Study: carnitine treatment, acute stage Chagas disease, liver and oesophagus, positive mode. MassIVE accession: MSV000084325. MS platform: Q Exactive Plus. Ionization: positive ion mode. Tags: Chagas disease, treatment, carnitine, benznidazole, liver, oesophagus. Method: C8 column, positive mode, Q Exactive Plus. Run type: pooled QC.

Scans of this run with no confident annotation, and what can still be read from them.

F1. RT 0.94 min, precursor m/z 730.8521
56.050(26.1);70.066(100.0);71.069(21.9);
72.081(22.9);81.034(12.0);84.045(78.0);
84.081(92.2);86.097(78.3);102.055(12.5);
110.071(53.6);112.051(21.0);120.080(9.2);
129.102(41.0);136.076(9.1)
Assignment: Fragments with one fitting formula: 110.071 C5H8N3+, 86.097 C5H12N+, 84.081 C5H10N+, 84.045 C4H6NO+, 70.066 C4H8N+.

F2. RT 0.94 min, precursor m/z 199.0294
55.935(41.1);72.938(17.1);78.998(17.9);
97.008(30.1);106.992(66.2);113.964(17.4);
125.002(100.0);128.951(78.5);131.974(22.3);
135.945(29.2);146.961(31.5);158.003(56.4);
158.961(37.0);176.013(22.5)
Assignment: Unknown.

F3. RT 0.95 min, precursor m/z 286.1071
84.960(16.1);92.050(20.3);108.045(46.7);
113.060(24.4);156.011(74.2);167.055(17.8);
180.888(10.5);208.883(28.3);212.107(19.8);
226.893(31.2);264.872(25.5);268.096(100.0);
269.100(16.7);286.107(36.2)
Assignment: C16H16NO4+; most likely C16H15NO4 as [M+H]+. No structure assigned.
